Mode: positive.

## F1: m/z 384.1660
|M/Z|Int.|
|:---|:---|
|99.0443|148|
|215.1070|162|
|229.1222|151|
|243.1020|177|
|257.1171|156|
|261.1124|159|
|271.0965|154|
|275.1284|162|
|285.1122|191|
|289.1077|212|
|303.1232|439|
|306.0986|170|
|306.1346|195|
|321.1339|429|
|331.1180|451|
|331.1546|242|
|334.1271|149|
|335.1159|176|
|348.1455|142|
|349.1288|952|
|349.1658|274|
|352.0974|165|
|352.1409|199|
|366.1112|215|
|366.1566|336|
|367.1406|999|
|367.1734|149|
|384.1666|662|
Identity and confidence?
C18H26NO8+; most likely C18H22O8 as [M+NH4]+. No structure assigned. Estimated probability 0.95. RT 3.8 min.
Assigned peaks: 99.0443: C5H7O2+; 215.1070: C14H15O2+; 229.1222: C15H17O2+; 243.1020: C15H15O3+; 257.1171: C16H17O3+; 261.1124: C15H17O4+; 271.0965: C16H15O4+; 275.1284: C16H19O4+; 285.1122: C17H17O4+ (loss of CH9NO4); 289.1077: C16H17O5+ (loss of C2H9NO3); 303.1232: C17H19O5+ (loss of CH7NO3); 306.0986: C15H16NO6+ (loss of C3H10O2); 306.1346: C16H20NO5+ (loss of C2H6O3); 321.1339: C17H21O6+ (loss of CH5NO2); 331.1180: C18H19O6+ (loss of 2 H2O + NH3); 348.1455: C18H22NO6+ (loss of 2 H2O); 349.1288: C18H21O7+ (loss of H2O + NH3); 384.1666: C18H26NO8+ precursor

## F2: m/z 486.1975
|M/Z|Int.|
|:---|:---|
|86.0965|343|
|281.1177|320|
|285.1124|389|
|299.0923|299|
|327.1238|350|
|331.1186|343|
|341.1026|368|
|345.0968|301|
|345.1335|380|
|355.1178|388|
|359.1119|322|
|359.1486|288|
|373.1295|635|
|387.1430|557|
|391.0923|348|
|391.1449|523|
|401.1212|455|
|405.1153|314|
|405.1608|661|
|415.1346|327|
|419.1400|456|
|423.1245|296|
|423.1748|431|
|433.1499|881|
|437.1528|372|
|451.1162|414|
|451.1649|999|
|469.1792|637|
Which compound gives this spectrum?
Low-mass fragments fit 86.0965 C5H12N+. Possible markers: 86.0965 (leucine or isoleucine immonium). Formula: undetermined. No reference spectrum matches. RT 4.1 min.

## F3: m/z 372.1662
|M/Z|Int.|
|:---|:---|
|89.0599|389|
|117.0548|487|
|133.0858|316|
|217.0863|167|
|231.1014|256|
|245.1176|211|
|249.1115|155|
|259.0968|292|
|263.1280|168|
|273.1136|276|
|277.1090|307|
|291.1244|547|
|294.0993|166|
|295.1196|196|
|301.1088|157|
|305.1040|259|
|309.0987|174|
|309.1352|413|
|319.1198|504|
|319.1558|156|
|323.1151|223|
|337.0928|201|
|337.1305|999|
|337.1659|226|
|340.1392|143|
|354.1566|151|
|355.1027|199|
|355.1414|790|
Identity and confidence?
Best ion formula, uncertain: C17H26NO8+. This ion alone may not settle the call. RT 3.9 min.

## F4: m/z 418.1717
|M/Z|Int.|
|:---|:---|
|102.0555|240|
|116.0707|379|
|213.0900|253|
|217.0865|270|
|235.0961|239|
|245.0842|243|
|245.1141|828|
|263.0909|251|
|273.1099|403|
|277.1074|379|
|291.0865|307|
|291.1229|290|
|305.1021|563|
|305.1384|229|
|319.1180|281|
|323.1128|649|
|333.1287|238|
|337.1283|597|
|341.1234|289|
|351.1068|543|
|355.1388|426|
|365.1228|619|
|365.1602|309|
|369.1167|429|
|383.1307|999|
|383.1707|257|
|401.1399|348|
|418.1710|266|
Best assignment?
The ion is C18H28NO10+. Estimated probability 0.99. RT 4.3 min.
Assigned peaks: 217.0865: C13H13O3+; 235.0961: C13H15O4+; 277.1074: C15H17O5+; 291.0865: C15H15O6+; 291.1229: C16H19O5+; 305.1021: C16H17O6+; 305.1384: C17H21O5+; 319.1180: C17H19O6+ (loss of CH9NO4); 323.1128: C16H19O7+ (loss of C2H9NO3); 337.1283: C17H21O7+ (loss of CH7NO3); 341.1234: C16H21O8+ (loss of C2H7NO2); 351.1068: C17H19O8+ (loss of CH9NO2); 355.1388: C17H23O8+ (loss of CH5NO2); 365.1228: C18H21O8+ (loss of 2 H2O + NH3); 369.1167: C17H21O9+ (loss of CH7NO); 418.1710: C18H28NO10+ precursor

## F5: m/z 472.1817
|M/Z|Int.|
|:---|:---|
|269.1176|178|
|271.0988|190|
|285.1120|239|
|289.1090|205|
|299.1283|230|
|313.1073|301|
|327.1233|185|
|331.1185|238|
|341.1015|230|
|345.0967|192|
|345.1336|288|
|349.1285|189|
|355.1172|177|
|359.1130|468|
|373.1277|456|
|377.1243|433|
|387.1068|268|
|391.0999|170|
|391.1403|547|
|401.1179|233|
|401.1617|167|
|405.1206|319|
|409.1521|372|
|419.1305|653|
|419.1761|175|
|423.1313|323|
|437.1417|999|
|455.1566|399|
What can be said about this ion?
The ion is C21H30NO11+. Estimated probability 1.00. RT 3.7 min.
Assigned peaks: 289.1090: C19H15NO2+•; 299.1283: C18H19O4+; 313.1073: C18H17O5+; 327.1233: C19H19O5+; 331.1185: C18H19O6+; 341.1015: C19H17O6+; 345.0967: C18H17O7+; 345.1336: C19H21O6+; 349.1285: C18H21O7+; 355.1172: C20H19O6+; 359.1130: C19H19O7+; 373.1277: C20H21O7+ (loss of CH9NO4); 377.1243: C19H21O8+ (loss of C2H9NO3); 387.1068: C20H19O8+ (loss of CH11NO3); 391.1403: C20H23O8+ (loss of CH7NO3); 455.1566: C21H27O11+ (loss of NH3)

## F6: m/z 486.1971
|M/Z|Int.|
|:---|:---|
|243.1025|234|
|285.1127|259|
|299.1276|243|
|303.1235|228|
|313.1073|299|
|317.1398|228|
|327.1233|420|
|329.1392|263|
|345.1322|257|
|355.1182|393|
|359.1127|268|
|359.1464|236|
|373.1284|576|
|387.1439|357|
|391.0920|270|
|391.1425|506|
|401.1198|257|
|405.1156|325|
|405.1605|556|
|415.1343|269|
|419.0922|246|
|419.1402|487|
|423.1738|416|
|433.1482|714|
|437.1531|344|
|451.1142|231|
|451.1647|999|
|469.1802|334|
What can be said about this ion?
The ion is C22H32NO11+. RT 4.3 min.

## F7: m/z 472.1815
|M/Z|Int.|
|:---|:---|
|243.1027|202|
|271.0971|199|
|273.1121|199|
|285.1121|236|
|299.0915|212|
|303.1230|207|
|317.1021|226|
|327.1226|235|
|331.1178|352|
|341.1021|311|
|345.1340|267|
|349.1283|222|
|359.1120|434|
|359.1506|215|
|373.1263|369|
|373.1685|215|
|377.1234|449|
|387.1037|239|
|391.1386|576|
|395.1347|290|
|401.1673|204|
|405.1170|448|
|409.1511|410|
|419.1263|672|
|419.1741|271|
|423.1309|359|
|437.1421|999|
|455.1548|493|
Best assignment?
The ion is C21H30NO11+. A better scan would help confirm this. Estimated probability 0.97. RT 4.0 min.
Assigned peaks: 273.1121: C16H17O4+; 303.1230: C17H19O5+; 327.1226: C19H19O5+; 331.1178: C18H19O6+; 341.1021: C19H17O6+; 345.1340: C19H21O6+; 349.1283: C18H21O7+; 359.1120: C19H19O7+; 377.1234: C19H21O8+ (loss of C2H9NO3); 391.1386: C20H23O8+ (loss of CH7NO3); 395.1347: C19H23O9+ (loss of C2H7NO2); 401.1673: C18H27NO9+•; 405.1170: C20H21O9+ (loss of CH9NO2); 409.1511: C20H25O9+ (loss of CH5NO2); 455.1548: C21H27O11+ (loss of NH3)

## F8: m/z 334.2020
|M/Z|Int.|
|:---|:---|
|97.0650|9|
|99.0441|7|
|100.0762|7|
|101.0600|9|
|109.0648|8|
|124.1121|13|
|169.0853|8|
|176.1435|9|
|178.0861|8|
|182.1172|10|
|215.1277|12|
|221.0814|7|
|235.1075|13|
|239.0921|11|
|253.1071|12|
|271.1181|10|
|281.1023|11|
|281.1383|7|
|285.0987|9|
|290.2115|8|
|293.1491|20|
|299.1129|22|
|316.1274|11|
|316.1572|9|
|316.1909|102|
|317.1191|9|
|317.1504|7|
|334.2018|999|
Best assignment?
C19H28NO4+; most likely C19H27NO4 as [M+H]+. No structure assigned. Estimated probability 0.78. RT 3.5 min.
Candidates for C19H27NO4 [M+H]+, with the chance of each: Drotebanol, COc1ccc2c(c1OC)C13CCN(C)C(C2)C1(O)CCC(O)C3: 46%; not listed: 54%
Assigned peaks: 97.0650: C6H9O+; 99.0441: C5H7O2+; 100.0762: C5H10NO+; 101.0600: C5H9O2+; 109.0648: C7H9O+; 124.1121: C8H14N+; 169.0853: C9H13O3+; 176.1435: C12H18N+; 178.0861: C10H12NO2+; 182.1172: C10H16NO2+; 215.1277: C11H19O4+; 221.0814: C12H13O4+; 290.2115: C18H28NO2+ (loss of CO2); 316.1909: C19H26NO3+ (loss of H2O); 334.2018: C19H28NO4+ precursor

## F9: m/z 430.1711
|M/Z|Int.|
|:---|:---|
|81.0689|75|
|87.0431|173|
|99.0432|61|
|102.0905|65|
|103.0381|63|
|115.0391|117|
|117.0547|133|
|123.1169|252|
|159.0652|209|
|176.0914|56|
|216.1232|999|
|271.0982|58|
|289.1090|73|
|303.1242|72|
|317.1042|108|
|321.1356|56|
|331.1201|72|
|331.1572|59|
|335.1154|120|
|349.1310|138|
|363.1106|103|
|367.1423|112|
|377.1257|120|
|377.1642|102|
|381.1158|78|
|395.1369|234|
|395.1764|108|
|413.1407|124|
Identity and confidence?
The ion is C19H28NO10+. A better scan would help confirm this. Estimated probability 0.98. RT 4.1 min.
Assigned peaks: 87.0431: C4H7O2+; 99.0432: C5H7O2+; 103.0381: C4H7O3+; 115.0391: C5H7O3+; 117.0547: C5H9O3+; 123.1169: C9H15+; 159.0652: C7H11O4+; 176.0914: C7H14NO4+; 216.1232: C10H18NO4+

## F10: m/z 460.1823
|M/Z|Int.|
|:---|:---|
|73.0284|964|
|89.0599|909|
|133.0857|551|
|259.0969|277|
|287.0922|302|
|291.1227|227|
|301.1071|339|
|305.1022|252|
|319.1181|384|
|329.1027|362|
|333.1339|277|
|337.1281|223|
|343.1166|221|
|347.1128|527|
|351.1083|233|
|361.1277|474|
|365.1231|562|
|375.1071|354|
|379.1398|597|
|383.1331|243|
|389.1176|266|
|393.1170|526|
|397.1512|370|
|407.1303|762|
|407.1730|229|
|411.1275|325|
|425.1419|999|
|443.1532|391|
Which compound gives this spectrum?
C20H30NO11+; most likely C20H26O11 as [M+NH4]+. No structure assigned. Estimated probability 0.94. RT 4.0 min.
Assigned peaks: 73.0284: C3H5O2+; 89.0599: C4H9O2+; 133.0857: C6H13O3+; 291.1227: C16H19O5+; 301.1071: C17H17O5+; 319.1181: C17H19O6+; 329.1027: C18H17O6+; 333.1339: C18H21O6+; 337.1281: C17H21O7+; 343.1166: C19H19O6+; 347.1128: C18H19O7+; 351.1083: C17H19O8+; 361.1277: C19H21O7+ (loss of CH9NO4); 365.1231: C18H21O8+ (loss of C2H9NO3); 375.1071: C19H19O8+ (loss of CH11NO3); 379.1398: C19H23O8+ (loss of CH7NO3); 383.1331: C18H23O9+ (loss of C2H7NO2); 393.1170: C19H21O9+ (loss of CH9NO2); 411.1275: C19H23O10+ (loss of CH7NO); 443.1532: C20H27O11+ (loss of NH3)

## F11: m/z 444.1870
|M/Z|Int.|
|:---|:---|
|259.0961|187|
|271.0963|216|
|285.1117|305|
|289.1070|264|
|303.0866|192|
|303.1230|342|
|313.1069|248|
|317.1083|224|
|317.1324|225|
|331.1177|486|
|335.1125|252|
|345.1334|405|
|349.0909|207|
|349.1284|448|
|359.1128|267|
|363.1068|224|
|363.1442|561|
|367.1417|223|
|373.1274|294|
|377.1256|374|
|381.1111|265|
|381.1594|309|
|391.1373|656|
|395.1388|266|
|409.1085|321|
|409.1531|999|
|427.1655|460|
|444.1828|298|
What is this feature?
The ion is C20H30NO10+. Estimated probability 1.00. RT 4.0 min.
Assigned peaks: 285.1117: C17H17O4+; 303.1230: C17H19O5+; 313.1069: C18H17O5+; 331.1177: C18H19O6+; 335.1125: C17H19O7+; 345.1334: C19H21O6+ (loss of CH9NO4); 349.0909: C17H17O8+ (loss of C3H13NO2); 349.1284: C18H21O7+ (loss of C2H9NO3); 359.1128: C19H19O7+ (loss of CH11NO3); 363.1068: C18H19O8+ (loss of C2H11NO2); 363.1442: C19H23O7+ (loss of CH7NO3); 373.1274: C20H21O7+ (loss of H9NO3); 444.1828: C20H30NO10+ precursor

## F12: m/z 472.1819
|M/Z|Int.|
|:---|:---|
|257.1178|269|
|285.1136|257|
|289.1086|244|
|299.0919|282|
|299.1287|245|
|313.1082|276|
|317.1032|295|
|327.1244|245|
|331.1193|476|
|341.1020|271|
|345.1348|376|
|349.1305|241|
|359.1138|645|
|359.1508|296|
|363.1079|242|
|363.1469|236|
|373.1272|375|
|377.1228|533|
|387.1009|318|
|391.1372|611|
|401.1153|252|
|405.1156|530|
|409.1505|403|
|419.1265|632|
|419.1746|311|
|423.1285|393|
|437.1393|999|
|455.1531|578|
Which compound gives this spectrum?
The ion is C21H30NO11+. RT 4.1 min.

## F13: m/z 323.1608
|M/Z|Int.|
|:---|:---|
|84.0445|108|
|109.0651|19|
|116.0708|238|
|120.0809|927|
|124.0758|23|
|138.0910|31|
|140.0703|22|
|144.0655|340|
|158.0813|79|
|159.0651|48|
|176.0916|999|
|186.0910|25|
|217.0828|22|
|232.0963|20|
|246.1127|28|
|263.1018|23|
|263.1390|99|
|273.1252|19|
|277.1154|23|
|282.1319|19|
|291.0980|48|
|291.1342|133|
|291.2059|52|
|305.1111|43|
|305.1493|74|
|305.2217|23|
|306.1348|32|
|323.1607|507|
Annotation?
Likely COC(=O)CCC(NC(=O)C(N)Cc1ccccc1)C(=O)OC or a close isomer (C16H22N2O5, [M+H]+). Estimated probability 0.72. RT 3.6 min.
Candidates for C16H22N2O5 [M+H]+, with the chance of each: COC(=O)CCC(NC(=O)C(N)Cc1ccccc1)C(=O)OC: 72%; not listed: 28%
Assigned peaks: 84.0445: C4H6NO+; 116.0708: C5H10NO2+; 120.0809: C8H10N+; 144.0655: C6H10NO3+; 158.0813: C7H12NO3+; 159.0651: C7H11O4+; 176.0916: C7H14NO4+; 263.1390: C14H19N2O3+ (loss of C2H4O2); 291.1342: C15H19N2O4+ (loss of CH4O); 305.1493: C16H21N2O4+ (loss of H2O); 323.1607: C16H23N2O5+ precursor

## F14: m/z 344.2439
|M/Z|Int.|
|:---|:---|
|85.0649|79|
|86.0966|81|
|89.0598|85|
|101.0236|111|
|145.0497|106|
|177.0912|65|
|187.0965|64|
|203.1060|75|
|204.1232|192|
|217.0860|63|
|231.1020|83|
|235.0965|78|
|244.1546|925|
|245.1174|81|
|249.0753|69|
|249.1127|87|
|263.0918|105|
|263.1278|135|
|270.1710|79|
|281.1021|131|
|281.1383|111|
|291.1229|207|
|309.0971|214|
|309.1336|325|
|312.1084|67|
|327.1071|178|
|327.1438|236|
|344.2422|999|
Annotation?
Best ion formula, uncertain: C18H34NO5+. RT 3.9 min.

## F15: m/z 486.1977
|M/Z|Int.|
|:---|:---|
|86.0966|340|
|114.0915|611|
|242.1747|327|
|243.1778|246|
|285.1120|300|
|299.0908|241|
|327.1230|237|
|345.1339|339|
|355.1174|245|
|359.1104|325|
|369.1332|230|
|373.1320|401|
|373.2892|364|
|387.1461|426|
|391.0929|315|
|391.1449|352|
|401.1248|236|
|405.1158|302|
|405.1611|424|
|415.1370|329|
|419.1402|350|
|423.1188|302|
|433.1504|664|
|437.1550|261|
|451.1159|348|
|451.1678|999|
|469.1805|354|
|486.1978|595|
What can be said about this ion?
The ion is C22H32NO11+. RT 4.0 min.

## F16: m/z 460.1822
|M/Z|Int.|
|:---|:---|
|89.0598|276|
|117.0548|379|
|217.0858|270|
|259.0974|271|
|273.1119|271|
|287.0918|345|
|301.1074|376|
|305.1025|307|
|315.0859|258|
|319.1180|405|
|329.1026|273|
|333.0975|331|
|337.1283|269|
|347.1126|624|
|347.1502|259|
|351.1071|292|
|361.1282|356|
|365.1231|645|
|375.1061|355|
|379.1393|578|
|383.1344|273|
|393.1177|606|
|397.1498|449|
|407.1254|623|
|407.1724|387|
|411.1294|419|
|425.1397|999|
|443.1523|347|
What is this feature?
The ion is C20H30NO11+. Estimated probability 0.99. RT 4.3 min.
Assigned peaks: 89.0598: C4H9O2+; 117.0548: C5H9O3+; 217.0858: C13H13O3+; 301.1074: C17H17O5+; 315.0859: C17H15O6+; 319.1180: C17H19O6+; 329.1026: C18H17O6+; 333.0975: C17H17O7+; 337.1283: C17H21O7+; 347.1126: C18H19O7+; 347.1502: C19H23O6+; 351.1071: C17H19O8+; 361.1282: C19H21O7+ (loss of CH9NO4); 365.1231: C18H21O8+ (loss of C2H9NO3); 375.1061: C19H19O8+ (loss of CH11NO3); 379.1393: C19H23O8+ (loss of CH7NO3); 383.1344: C18H23O9+ (loss of C2H7NO2); 393.1177: C19H21O9+ (loss of CH9NO2); 397.1498: C19H25O9+ (loss of CH5NO2); 411.1294: C19H23O10+ (loss of CH7NO)

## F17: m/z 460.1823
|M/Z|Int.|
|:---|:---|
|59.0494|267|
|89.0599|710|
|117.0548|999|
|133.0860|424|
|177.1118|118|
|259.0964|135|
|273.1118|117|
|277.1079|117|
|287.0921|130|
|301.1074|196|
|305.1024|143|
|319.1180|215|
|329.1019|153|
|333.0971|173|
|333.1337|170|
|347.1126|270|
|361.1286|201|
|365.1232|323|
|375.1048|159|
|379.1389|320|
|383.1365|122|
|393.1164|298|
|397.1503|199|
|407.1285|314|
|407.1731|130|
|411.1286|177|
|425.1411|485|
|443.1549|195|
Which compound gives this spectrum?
C20H30NO11+; most likely C20H26O11 as [M+NH4]+. No structure assigned. Estimated probability 0.75. RT 4.2 min.
Assigned peaks: 59.0494: C3H7O+; 89.0599: C4H9O2+; 117.0548: C5H9O3+; 133.0860: C6H13O3+; 177.1118: C8H17O4+; 277.1079: C15H17O5+; 301.1074: C17H17O5+; 319.1180: C17H19O6+; 329.1019: C18H17O6+; 333.0971: C17H17O7+; 333.1337: C18H21O6+; 347.1126: C18H19O7+; 361.1286: C19H21O7+ (loss of CH9NO4); 365.1232: C18H21O8+ (loss of C2H9NO3); 379.1389: C19H23O8+ (loss of CH7NO3); 397.1503: C19H25O9+ (loss of CH5NO2); 411.1286: C19H23O10+ (loss of CH7NO); 443.1549: C20H27O11+ (loss of NH3)

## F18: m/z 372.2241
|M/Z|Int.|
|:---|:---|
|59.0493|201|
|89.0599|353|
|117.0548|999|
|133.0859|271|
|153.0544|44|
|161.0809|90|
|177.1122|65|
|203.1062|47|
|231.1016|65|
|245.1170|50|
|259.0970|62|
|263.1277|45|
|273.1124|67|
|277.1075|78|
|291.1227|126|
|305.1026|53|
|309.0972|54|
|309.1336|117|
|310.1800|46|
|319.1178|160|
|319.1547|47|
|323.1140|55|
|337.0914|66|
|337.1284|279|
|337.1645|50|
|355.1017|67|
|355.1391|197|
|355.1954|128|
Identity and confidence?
Tentatively COC(=O)COCCOCCOCCOCCOCCOCCO or a related isomer (C15H30O9, [M+NH4]+). Estimated probability 0.51. RT 3.7 min.
Candidates for C15H30O9 [M+NH4]+, with the chance of each: COC(=O)COCCOCCOCCOCCOCCOCCO: 17%; O=C(O)CCOCCOCCOCCOCCOCCOCCO: 4%; not listed: 79%
Assigned peaks: 59.0493: C3H7O+; 89.0599: C4H9O2+; 117.0548: C5H9O3+; 133.0859: C6H13O3+; 153.0544: C8H9O3+; 161.0809: C7H13O4+; 177.1122: C8H17O4+; 203.1062: C13H15O2+; 355.1954: C15H31O9+ (loss of NH3)

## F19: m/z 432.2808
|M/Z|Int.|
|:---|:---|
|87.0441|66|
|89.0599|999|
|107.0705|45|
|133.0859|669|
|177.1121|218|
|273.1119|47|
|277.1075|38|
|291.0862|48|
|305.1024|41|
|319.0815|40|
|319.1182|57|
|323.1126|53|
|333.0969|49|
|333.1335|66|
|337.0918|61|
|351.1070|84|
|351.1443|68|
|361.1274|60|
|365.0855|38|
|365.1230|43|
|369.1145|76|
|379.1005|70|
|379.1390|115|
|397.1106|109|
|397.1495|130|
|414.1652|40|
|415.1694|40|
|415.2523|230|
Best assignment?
Best ion formula, uncertain: C18H42NO10+. Estimated probability 0.81. RT 3.6 min.
Assigned peaks: 87.0441: C4H7O2+; 89.0599: C4H9O2+; 107.0705: C4H11O3+; 133.0859: C6H13O3+; 177.1121: C8H17O4+; 415.2523: C18H39O10+ (loss of NH3)

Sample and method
Listed for the study as a whole: environmental samples, Synechococcus
Instrument: Q Exactive
Method: positive mode, Q Exactive, MS2 DDA
Material: marine DOM extract only
Data set: DOM LCMS Interlab Ring Trial - Lab 2
Repository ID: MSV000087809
